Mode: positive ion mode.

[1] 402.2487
STRONG (above 40% of base peak): [57.0704 [C4H9+],251.1282,307.1903 [C18H27O4+ (C2H9NO3 lost)]]
MEDIUM (10-40%): [165.0557 [C9H9O3+],313.1696,357.1608]
WEAK (below 10%): [223.1327 [C13H19O3+],233.1189,252.1316,339.1499]
-> Best ion formula, uncertain: C20H36NO7+. The call may need more than this one scan. Confidence 0.62. Elutes at 227 s.

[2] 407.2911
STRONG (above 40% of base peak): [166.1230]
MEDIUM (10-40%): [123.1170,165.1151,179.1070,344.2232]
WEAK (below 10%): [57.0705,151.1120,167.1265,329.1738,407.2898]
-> Tentative formulas, best first: C23H39N2O4+ (71% of fragment height). The first would be C23H38N2O4 as [M+H]+. Under C23H39N2O4+: fragments: 344.2232 C21H30NO3+, 179.1070 C11H15O2+, 166.1230 C10H16NO+, 151.1120 C10H15O+, 123.1170 C9H15+, 57.0705 C4H9+. Elutes at 227 s.

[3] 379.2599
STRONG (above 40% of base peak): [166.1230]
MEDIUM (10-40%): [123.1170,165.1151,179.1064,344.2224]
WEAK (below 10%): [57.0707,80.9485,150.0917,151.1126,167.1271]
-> Tentative formulas, best first: C21H35N2O4+ (81% of fragment height). The first would be C21H34N2O4 as [M+H]+. Under C21H35N2O4+: main product ions: 344.2224 C21H30NO3+, 179.1064 C11H15O2+, 166.1230 C10H16NO+, 123.1170 C9H15+, 57.0707 C4H9+. Mass differences fit H2O + NH3 to 344.2224. Elutes at 227 s.

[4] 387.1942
STRONG (above 40% of base peak): [175.0158,331.1309 [C17H19N2O5+ (C4H8 lost)]]
MEDIUM (10-40%): [57.0705 [C4H9+],83.0494 [C5H7O+],101.0598 [C5H9O2+],275.0679 [C13H11N2O5+],387.1932 [C21H27N2O5+ precursor]]
WEAK (below 10%): [231.0787,309.1687 [C17H25O5+ (C4H2N2 lost)],332.1340]
-> Best ion formula, uncertain: C21H27N2O5+. Confidence 0.75. Elutes at 228 s.

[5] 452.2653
STRONG (above 40% of base peak): [193.1224 [C12H17O2+],343.1546,399.2184 [C24H31O5+ (2 H2O + NH3 lost)],417.2282 [C24H33O6+ (H2O + NH3 lost)]]
MEDIUM (10-40%): [57.0704 [C4H9+],297.1484,325.1437,353.2127 [C23H29O3+ (CH9NO4 lost)],371.2233 [C23H31O4+ (CH7NO3 lost)],381.2071 [C24H29O4+ (H9NO3 lost)]]
-> Likely formula C24H34O7 ([M+NH4]+, ion C24H38NO7+). Confidence 0.98. Elutes at 228 s.

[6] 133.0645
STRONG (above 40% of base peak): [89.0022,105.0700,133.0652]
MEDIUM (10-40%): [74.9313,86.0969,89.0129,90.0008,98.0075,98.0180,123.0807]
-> Mass differences fit CO to 105.0700. Small ions: 105.0700 C8H9+, 86.0969 C5H12N+. Elutes at 229 s.

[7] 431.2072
STRONG (above 40% of base peak): [119.0857 [C9H11+],133.0650 [C9H9O+]]
MEDIUM (10-40%): [107.0857 [C8H11+],135.0806 [C9H11O+]]
WEAK (below 10%): [69.0339 [C4H5O+],111.0442,129.0547 [C6H9O3+],147.0654 [C6H11O4+],151.0756,279.1227]
-> Best ion formula, uncertain: C24H31O7+. Confidence 0.58. Elutes at 229 s.

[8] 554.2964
STRONG (above 40% of base peak): [57.0704 [C4H9+],167.1069 [C10H15O2+],183.1382 [C11H19O2+]]
MEDIUM (10-40%): [140.0686,140.0819,431.2432 [C25H35O6+],437.1954 [C26H29O6+],473.2558 [C27H37O7+ (CH7NO3 lost)],491.2660 [C27H39O8+ (CH5NO2 lost)],509.2781 [C27H41O9+ (CH3NO lost)]]
-> Best ion formula, uncertain: C28H44NO10+. This ion alone may not settle the call. Confidence 0.83. Elutes at 230 s.

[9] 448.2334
STRONG (above 40% of base peak): [133.0650 [C9H9O+]]
MEDIUM (10-40%): [69.0339 [C4H5O+],119.0858 [C9H11+],120.0891,279.1227 [C15H19O5+],297.1329 [C15H21O6+]]
WEAK (below 10%): [129.0548 [C6H9O3+],134.0684,135.0807 [C9H11O+],151.0755 [C9H11O2+]]
-> Likely formula C24H30O7 ([M+NH4]+, ion C24H34NO7+). Confidence 0.77. Elutes at 230 s.

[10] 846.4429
STRONG (above 40% of base peak): [119.0858 [C9H11+]]
MEDIUM (10-40%): [135.0806 [C9H11O+],415.2122 [C24H31O6+]]
WEAK (below 10%): [69.0339,107.0857 [C8H11+],120.0891,129.0548,133.0651,147.0654,281.1384 [C15H21O5+]]
-> Best ion formula, uncertain: C48H64NO12+. This ion alone may not settle the call. Confidence 0.70. Elutes at 232 s.

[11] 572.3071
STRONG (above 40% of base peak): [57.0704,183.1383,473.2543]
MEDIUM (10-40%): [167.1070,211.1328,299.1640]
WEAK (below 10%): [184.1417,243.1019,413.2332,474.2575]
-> Tentative formulas, best first: C28H46NO11+ (92% of fragment height). Under C28H46NO11+: peaks explained: 473.2543 C27H37O7+, 413.2332 C25H33O5+, 299.1640 C19H23O3+, 243.1019 C15H15O3+, 211.1328 C12H19O3+, 183.1383 C11H19O2+, 167.1070 C10H15O2+, 57.0704 C4H9+. Elutes at 233 s.

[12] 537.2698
STRONG (above 40% of base peak): [57.0704 [C4H9+],183.1383 [C11H19O2+]]
MEDIUM (10-40%): [299.1637 [C19H23O3+],473.2541 [C27H37O7+ (CH2O2 + H2O lost)]]
WEAK (below 10%): [215.1070 [C14H15O2+],243.1017 [C15H15O3+],311.1640 [C20H23O3+],395.2226 [C25H31O4+],413.2335 [C25H33O5+],537.2682 [C28H41O10+ precursor]]
-> Likely formula C28H40O10 ([M+H]+, ion C28H41O10+). Confidence 0.84. Elutes at 234 s.

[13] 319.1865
STRONG (above 40% of base peak): [56.0500 [C3H6N+],83.0494 [C5H7O+],84.0446 [C4H6NO+],123.1170 [C9H15+],125.0963 [C8H13O+]]
MEDIUM (10-40%): [55.0548 [C4H7+],86.0602 [C4H8NO+],107.0856 [C8H11+],122.1092,170.1179 [C9H16NO2+]]
-> Likely formula C14H23NO6 ([M+NH4]+, ion C14H27N2O6+). This ion alone may not settle the call. Confidence 0.79. Elutes at 234 s.

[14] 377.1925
STRONG (above 40% of base peak): [56.0500,84.0446,123.1170 [C9H15+],125.0963 [C8H13O+]]
MEDIUM (10-40%): [55.0548 [C4H7+],86.0602,107.0857 [C8H11+],115.0391 [C5H7O3+],122.1092,170.1178]
-> Best ion formula, uncertain: C19H30NaO6+. A better scan would help confirm this. Confidence 0.75. Elutes at 235 s.

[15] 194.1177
STRONG (above 40% of base peak): [135.0443 [C8H7O2+ (C3H9N lost)],194.1179 [C11H16NO2+ precursor]]
MEDIUM (10-40%): [58.0657 [C3H8N+],167.0705]
WEAK (below 10%): [57.0705,89.0599,95.0493 [C6H7O+ (C5H9NO lost)],107.0491 [C7H7O+ (C4H9NO lost)],136.0478,149.0600 [C9H9O2+ (C2H7N lost)]]
-> Likely formula C11H16NO2 ([M]+, ion C11H16NO2+). Confidence 0.85. Elutes at 237 s.
Chance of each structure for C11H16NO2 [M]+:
  (4-carboxyphenyl)methyl-trimethylazanium, C[N+](C)(C)Cc1ccc(C(=O)O)cc1 0.57
  (3-carboxyphenyl)methyl-trimethylazanium, C[N+](C)(C)Cc1cccc(C(=O)O)c1 0.06
  none of these 0.37

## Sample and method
Source given for the study: environmental samples
Mass spectrometer: Q Exactive
Preparation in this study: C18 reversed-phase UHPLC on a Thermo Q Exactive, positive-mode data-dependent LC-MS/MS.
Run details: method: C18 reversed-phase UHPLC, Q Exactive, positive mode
Study: EMP 500 Metabolomics
